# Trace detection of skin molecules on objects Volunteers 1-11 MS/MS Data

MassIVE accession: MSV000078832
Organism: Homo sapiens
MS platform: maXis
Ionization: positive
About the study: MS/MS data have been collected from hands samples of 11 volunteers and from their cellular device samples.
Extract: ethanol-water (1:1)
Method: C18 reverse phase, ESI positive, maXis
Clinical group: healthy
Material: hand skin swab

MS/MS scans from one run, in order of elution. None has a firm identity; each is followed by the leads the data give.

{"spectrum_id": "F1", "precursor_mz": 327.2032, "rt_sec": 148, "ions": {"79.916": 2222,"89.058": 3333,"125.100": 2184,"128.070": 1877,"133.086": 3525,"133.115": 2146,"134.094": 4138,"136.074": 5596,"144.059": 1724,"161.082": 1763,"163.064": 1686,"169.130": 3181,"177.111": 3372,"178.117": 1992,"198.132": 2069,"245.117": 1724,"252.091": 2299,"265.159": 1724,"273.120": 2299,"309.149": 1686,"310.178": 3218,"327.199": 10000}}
The ion is C14H31O8+. This scan alone may not settle the call. Much of the strong signal is not assigned to this ion.

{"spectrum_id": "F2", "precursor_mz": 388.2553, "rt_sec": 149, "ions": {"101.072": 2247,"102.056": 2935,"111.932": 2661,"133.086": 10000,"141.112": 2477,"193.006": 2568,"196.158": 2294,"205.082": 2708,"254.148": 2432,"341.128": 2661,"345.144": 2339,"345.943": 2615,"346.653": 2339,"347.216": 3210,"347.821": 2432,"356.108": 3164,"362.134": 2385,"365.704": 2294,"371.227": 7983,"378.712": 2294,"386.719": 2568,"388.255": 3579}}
Mass differences fit NH3 to 371.227. Low-mass fragments fit 133.086 C6H13O3+, 102.056 C4H8NO2+, 101.072 C4H9N2O+. Often a marker: 133.086 (polyethylene glycol unit); isomers are possible. No confident formula. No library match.

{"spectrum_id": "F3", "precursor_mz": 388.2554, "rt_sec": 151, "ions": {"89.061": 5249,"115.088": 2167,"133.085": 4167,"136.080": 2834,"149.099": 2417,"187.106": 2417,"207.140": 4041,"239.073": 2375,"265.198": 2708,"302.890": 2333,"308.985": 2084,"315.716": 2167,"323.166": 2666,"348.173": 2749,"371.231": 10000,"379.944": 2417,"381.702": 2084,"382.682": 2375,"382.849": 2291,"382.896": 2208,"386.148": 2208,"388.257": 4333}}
Tentative composition C16H38NO9+. The call may need more than this one scan. Much of the strong signal is not assigned to this ion.

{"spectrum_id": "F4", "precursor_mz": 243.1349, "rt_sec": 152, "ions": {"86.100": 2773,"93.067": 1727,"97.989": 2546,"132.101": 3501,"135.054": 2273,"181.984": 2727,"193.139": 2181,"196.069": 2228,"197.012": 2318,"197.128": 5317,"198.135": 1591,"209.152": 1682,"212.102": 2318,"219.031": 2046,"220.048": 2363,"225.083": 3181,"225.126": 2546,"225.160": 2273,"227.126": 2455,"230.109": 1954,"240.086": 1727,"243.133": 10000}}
The ion is C11H19N2O4+. This scan alone may not settle the call.

{"spectrum_id": "F5", "precursor_mz": 388.2556, "rt_sec": 154, "ions": {"89.059": [870, "C4H9O2+"],"90.083": 870,"95.083": 969,"104.059": 1002,"111.928": 1084,"133.084": 3975,"161.104": 854,"177.113": [2217, "C8H17O4+"],"195.121": 887,"207.132": 1970,"215.070": 854,"227.051": 854,"233.090": 854,"240.068": 936,"242.152": 952,"251.116": 920,"283.177": [1331, "C12H27O7+"],"297.116": 1002,"346.117": 985,"371.226": [10000, "C16H35O9+"],"372.235": 2529,"388.255": [3186, "precursor"]}}
Tentative composition C16H38NO9+. The call may need more than this one scan. Estimated probability 0.58.
Structure candidates for C16H34O9 [M+NH4]+, most likely first: 29% Octaethylene glycol, OCCOCCOCCOCCOCCOCCOCCOCCO; 71% something else

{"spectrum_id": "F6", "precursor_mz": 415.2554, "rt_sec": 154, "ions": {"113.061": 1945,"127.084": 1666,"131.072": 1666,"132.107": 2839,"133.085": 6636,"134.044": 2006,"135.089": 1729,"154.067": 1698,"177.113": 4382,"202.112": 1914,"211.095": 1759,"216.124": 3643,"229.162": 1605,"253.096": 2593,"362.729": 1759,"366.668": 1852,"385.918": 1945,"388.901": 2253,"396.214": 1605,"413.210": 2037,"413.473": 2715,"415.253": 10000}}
Tentative composition C18H39O10+. This scan alone may not settle the call. Much of the strong signal is not assigned to this ion.

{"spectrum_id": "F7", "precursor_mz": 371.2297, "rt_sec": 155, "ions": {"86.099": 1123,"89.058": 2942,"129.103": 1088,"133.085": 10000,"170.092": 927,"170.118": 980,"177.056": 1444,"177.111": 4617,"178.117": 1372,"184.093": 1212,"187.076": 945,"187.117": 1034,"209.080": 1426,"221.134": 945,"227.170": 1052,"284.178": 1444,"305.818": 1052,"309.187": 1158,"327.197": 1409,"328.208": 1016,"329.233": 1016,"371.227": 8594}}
Low-mass fragments fit 170.118 C9H16NO2+. No confident formula. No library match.

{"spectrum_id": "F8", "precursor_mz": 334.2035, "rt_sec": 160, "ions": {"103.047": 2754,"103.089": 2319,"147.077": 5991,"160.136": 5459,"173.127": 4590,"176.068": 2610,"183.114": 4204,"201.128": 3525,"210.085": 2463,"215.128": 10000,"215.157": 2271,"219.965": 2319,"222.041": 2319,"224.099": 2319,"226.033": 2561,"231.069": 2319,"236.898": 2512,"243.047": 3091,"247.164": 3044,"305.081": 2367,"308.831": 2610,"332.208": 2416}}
Tentative composition C19H28NO4+. Much of the strong signal is not assigned to this ion.
